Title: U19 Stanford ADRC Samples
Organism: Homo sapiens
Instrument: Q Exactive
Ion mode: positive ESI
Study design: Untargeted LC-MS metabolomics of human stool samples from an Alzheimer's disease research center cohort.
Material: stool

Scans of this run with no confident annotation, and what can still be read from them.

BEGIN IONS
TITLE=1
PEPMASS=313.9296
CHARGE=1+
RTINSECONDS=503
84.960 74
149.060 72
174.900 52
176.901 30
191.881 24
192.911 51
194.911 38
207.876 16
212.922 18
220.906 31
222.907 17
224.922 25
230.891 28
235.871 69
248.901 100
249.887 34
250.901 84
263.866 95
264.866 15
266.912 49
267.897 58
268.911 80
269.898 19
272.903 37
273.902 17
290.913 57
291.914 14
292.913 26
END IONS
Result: Likely inorganic or metal-containing ion. Confidence 0.80.

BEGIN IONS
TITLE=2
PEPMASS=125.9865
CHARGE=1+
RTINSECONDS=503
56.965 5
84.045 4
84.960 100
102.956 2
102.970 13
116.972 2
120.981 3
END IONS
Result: Reads as calcium adduct ion (CaC3H4NO2+). Confidence 0.65.

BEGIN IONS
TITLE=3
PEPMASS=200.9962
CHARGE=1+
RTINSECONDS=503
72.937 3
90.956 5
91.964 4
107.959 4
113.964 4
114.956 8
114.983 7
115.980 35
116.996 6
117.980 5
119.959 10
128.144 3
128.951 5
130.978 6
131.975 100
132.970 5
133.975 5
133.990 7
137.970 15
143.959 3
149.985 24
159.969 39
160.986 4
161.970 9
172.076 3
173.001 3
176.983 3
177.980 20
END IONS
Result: Likely inorganic or metal-containing ion. Confidence 0.80.

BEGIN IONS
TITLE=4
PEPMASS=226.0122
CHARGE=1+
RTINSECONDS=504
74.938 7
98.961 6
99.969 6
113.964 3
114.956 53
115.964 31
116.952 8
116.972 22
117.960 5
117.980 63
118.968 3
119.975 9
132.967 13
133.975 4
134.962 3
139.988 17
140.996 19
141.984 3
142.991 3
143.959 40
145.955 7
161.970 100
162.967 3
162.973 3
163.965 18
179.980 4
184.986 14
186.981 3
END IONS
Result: Likely inorganic or metal-containing ion. Confidence 0.80.

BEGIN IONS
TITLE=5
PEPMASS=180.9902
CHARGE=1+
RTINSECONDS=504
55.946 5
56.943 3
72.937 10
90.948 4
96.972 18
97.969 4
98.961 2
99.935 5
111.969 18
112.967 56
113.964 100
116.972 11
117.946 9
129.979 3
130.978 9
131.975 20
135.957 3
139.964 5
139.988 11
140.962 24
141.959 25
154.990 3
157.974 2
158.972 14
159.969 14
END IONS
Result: Likely inorganic or metal-containing ion. Confidence 0.80.

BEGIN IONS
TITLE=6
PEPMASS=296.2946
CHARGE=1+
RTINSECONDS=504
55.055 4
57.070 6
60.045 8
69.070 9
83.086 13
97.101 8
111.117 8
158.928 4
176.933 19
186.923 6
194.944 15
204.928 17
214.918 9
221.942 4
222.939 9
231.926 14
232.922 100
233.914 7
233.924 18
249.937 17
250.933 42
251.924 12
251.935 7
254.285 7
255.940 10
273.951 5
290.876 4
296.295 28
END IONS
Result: Ion formula probably C19H38NO+. This scan alone may not settle the call. Much of the strong signal is not assigned to this ion.

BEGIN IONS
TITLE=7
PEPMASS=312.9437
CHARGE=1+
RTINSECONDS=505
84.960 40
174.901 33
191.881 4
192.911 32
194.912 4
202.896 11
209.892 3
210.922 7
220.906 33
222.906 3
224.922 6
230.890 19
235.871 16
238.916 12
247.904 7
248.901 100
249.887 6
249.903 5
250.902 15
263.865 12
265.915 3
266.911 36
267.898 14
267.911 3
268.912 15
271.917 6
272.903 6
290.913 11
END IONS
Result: Likely inorganic or metal-containing ion. Confidence 0.80.

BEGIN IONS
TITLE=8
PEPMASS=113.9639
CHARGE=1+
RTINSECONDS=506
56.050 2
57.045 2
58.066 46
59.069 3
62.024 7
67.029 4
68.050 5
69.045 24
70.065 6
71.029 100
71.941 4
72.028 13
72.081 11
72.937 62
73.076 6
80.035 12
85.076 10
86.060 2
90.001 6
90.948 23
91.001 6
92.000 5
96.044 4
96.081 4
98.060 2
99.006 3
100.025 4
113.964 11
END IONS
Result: Reads as iron adduct ion (FeC2H4NO+). This scan alone may not settle the call. Confidence 0.95.

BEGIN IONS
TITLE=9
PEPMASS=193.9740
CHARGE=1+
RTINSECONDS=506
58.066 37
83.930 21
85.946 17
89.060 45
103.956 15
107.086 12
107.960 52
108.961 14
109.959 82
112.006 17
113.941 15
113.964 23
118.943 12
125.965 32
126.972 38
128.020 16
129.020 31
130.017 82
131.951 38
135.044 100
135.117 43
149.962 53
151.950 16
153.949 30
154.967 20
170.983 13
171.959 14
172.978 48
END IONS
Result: Likely inorganic or metal-containing ion. This scan alone may not settle the call. Confidence 0.78.

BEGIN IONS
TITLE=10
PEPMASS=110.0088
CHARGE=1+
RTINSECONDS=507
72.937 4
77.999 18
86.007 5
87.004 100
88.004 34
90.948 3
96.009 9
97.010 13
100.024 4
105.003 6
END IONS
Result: Reads as magnesium adduct ion (MgC3H4NO2+). Confidence 0.94.

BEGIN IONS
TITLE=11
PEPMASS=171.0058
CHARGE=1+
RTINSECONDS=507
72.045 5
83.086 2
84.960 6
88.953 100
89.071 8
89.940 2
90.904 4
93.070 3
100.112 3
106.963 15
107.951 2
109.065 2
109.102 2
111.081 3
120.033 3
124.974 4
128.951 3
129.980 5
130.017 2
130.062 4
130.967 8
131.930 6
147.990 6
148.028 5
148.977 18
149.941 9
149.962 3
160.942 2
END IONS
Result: Likely inorganic or metal-containing ion. Confidence 0.80.

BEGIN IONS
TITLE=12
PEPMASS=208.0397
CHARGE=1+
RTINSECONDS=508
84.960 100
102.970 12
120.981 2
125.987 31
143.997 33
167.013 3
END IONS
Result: Reads as calcium adduct ion (CaC7H10N3O2+). Confidence 0.80.

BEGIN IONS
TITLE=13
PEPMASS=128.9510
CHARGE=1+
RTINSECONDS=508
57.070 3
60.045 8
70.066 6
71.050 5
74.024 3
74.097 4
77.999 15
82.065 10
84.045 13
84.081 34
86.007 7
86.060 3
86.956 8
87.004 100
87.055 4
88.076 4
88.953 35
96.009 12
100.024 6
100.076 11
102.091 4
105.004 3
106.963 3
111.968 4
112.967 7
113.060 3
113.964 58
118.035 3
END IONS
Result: No annotation.

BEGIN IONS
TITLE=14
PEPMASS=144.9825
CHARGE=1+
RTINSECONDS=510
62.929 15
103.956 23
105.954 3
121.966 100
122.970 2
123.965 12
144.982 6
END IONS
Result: Likely inorganic or metal-containing ion. Confidence 0.80.

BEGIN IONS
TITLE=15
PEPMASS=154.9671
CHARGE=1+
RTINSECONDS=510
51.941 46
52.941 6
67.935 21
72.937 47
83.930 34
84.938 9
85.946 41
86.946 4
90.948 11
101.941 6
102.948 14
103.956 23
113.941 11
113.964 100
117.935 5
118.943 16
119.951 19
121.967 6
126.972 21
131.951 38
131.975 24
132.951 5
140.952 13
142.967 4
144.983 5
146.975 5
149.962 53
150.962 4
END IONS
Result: Likely inorganic or metal-containing ion. Confidence 0.80.

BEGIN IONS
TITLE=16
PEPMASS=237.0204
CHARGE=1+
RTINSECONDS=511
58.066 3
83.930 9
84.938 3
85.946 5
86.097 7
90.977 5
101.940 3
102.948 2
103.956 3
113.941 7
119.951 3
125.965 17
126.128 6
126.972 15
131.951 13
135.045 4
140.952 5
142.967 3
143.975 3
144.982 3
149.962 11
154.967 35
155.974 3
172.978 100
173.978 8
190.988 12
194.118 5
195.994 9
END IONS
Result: Likely inorganic or metal-containing ion. Confidence 0.80.

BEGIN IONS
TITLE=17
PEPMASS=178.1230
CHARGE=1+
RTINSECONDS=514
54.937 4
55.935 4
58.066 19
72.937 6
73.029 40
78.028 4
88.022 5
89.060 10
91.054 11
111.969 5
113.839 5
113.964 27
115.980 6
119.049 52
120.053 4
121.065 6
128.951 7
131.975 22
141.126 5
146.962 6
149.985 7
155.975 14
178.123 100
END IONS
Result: Ion formula probably C11H16NO+.

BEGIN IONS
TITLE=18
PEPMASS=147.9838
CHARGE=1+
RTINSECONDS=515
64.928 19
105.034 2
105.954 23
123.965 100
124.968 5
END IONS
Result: Likely inorganic or metal-containing ion. Confidence 0.80.

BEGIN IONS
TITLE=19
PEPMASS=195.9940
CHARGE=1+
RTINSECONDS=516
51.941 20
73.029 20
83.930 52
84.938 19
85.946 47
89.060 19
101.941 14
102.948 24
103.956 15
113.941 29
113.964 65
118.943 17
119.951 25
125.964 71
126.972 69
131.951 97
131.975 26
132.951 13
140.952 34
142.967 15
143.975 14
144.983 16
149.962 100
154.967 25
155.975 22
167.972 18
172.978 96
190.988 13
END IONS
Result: Likely inorganic or metal-containing ion. Confidence 0.80.
